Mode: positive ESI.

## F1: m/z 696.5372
strong (>30%): 516.4747 [C34H62NO2+] 678.6428
medium (5-30%): 534.5176 518.5104 262.2169 [C17H28NO+] 660.6417 504.4899
weak (<5%): 677.9159 517.1323 696.5399 [C40H74NO8+ precursor]
Call: Likely formula C40H73NO8 ([M+H]+, ion C40H74NO8+). Class: Sphingolipids. (p = 0.84). Eluted at 1078 s.

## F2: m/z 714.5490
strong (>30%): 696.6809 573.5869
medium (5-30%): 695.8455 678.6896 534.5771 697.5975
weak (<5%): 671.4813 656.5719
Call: Best ion formula, uncertain: C40H76NO9+. This ion alone may not settle the call. Much of the strong signal is not assigned to this ion. Eluted at 1081 s.

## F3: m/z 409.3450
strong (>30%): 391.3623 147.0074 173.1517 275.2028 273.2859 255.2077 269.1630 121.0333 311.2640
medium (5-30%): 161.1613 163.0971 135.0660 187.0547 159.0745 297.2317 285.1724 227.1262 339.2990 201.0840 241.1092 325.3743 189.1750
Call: Ion formula C29H45O+; adduct and structure open. A better scan would help confirm this. Much of the strong signal is not assigned to this ion. Eluted at 1081 s.

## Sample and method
Source given for the study: soil microbial community
Mass spectrometer: LTQ Orbitrap Velos Pro
Sample: method: LC-MS/MS positive mode, reversed-phase lipidomics; material: arid grassland soil; treatment: rewetting with water to 19% gravimetric water; time: 30 min after wet-up
Title: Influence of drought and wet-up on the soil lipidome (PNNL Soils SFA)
Keywords: soil lipidomics, drought, wet-up
